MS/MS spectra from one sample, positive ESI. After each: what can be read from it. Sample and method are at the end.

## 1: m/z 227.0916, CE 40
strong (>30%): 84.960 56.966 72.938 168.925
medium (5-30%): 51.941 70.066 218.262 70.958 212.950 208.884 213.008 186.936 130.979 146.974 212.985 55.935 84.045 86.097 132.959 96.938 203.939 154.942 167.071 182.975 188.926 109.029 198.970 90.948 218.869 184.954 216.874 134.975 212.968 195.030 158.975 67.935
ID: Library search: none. Formula: undetermined. Small ions: 109.029 C6H5O2+, 84.045 C4H6NO+, 70.066 C4H8N+. Often a marker: 84.045 (glutamate or glutamine fragment), 70.066 (proline immonium); isomers are possible. The spectrum may be mixed. Eluted at 0.5 min.

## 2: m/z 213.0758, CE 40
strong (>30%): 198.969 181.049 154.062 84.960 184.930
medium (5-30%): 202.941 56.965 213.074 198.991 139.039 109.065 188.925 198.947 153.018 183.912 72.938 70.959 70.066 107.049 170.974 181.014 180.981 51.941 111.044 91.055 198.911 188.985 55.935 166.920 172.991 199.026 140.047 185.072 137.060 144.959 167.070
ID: C10H13O5+; most likely C10H12O5 as [M+H]+. No structure assigned. Much of the strong signal is not assigned to this ion. The spectrum may be mixed. Eluted at 0.5 min.

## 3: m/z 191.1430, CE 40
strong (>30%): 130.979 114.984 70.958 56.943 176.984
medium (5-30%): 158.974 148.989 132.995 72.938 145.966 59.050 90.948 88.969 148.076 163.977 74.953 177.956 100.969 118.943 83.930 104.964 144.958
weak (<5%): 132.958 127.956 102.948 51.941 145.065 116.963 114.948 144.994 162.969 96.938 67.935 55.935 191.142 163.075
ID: Best ion formula, uncertain: C13H19O+. Another ion of the same compound would help confirm this. Much of the strong signal is not assigned to this ion. The spectrum may be mixed. Eluted at 0.5 min.

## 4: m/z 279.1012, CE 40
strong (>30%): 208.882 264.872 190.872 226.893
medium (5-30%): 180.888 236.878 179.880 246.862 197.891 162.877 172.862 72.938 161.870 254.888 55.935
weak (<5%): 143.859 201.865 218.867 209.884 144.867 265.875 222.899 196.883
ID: Ion formula C18H15O3+; adduct and structure open. A better scan would help confirm this. Much of the strong signal is not assigned to this ion. The spectrum may be mixed. Eluted at 0.5 min.

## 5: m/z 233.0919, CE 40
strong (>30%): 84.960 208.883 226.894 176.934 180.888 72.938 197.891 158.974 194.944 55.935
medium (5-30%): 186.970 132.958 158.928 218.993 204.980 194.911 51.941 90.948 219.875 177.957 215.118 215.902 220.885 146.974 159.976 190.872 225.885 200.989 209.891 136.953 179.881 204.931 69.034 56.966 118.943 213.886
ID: Ion formula C12H13N2O3+; adduct and structure open. A better scan would help confirm this. Much of the strong signal is not assigned to this ion. Eluted at 0.5 min.

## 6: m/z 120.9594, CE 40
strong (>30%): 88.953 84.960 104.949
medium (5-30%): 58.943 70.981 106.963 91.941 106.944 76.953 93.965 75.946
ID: Likely inorganic or metal-containing ion. Estimated probability 0.80. The spectrum may be mixed. Eluted at 0.5 min.

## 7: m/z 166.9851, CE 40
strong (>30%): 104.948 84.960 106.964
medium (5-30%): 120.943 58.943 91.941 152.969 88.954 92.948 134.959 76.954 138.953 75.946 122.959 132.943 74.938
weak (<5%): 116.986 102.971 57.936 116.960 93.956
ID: Likely inorganic or metal-containing ion. Estimated probability 0.80. Eluted at 0.5 min.

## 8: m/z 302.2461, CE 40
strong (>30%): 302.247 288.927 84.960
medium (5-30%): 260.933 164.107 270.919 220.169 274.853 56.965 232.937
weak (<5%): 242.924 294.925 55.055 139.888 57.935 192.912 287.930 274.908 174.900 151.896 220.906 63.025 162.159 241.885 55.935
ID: Best ion formula, uncertain: C18H33NNaO+. Another ion of the same compound would help confirm this. Eluted at 0.5 min.

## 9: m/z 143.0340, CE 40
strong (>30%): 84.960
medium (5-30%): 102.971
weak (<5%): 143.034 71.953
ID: Best ion formula, uncertain: C6H7O4+. Much of the strong signal is not assigned to this ion. Eluted at 0.5 min.

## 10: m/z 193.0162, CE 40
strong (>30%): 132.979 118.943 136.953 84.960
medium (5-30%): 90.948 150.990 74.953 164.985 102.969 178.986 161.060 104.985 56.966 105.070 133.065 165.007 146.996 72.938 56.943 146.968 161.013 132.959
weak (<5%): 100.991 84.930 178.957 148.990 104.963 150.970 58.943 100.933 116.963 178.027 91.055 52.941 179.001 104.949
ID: Likely inorganic or metal-containing ion. Estimated probability 0.80. The spectrum may be mixed. Eluted at 0.5 min.

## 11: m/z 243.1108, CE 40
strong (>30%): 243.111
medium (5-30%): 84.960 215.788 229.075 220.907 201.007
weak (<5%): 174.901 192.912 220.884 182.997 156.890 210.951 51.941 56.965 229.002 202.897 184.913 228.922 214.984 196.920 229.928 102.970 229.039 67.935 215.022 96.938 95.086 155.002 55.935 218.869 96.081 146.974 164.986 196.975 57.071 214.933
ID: Ion formula C12H16N2NaO2+; adduct and structure open. Another ion of the same compound would help confirm this. Eluted at 0.5 min.

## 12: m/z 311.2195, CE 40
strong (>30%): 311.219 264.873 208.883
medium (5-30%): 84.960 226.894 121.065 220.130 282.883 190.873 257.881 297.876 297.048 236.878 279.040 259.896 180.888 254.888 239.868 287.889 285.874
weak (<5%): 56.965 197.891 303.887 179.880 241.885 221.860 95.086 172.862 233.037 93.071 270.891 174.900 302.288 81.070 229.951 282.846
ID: Best ion formula, uncertain: C16H32NaO4+. Another ion of the same compound would help confirm this. Much of the strong signal is not assigned to this ion. The spectrum may be mixed. Eluted at 0.5 min.

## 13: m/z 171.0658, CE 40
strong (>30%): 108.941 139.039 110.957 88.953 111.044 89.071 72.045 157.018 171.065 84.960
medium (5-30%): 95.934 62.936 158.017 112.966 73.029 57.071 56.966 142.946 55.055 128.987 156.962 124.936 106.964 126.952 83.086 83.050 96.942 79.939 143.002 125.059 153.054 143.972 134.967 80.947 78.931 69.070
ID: Ion formula C8H11O4+; adduct and structure open. A better scan would help confirm this. Much of the strong signal is not assigned to this ion. The spectrum may be mixed. Eluted at 0.5 min.

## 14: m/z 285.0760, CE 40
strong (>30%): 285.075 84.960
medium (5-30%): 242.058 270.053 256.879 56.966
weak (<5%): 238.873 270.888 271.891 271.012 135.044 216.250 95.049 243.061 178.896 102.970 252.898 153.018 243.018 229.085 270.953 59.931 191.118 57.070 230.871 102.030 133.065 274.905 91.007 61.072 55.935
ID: Ion formula C16H13O5+; adduct and structure open. A better scan would help confirm this. The spectrum may be mixed. Eluted at 0.5 min.

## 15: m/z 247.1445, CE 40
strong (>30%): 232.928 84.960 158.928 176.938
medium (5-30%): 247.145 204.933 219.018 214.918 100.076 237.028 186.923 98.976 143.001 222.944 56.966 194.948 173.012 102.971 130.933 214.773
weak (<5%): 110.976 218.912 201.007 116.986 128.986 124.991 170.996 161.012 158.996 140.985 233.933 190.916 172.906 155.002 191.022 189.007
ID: Best ion formula, uncertain: C14H19N2O2+. A better scan would help confirm this. Much of the strong signal is not assigned to this ion. The spectrum may be mixed. Eluted at 0.5 min.

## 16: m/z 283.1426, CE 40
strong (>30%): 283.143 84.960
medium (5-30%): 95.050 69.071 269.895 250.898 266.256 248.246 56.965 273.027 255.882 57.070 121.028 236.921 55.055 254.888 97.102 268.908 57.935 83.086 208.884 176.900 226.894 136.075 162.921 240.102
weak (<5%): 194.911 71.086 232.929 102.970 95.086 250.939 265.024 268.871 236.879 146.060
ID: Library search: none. Formula: undetermined. Small ions: 97.102 C7H13+, 95.086 C7H11+, 95.050 C6H7O+, 83.086 C6H11+, 71.086 C5H11+, 69.071 C5H9+, 57.070 C4H9+, 55.055 C4H7+. The spectrum may be mixed. Eluted at 0.5 min.

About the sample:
Organism or sample type: Triticum aestivum
Instrument: Thermo Q Exactive HF-X Orbitrap
Sample: extract: 80% methanol; strain: Zhengmai 7698; method: positive polarity, C18; material: grain; cultivar: ZM7698; sample source: wheat grains
Project: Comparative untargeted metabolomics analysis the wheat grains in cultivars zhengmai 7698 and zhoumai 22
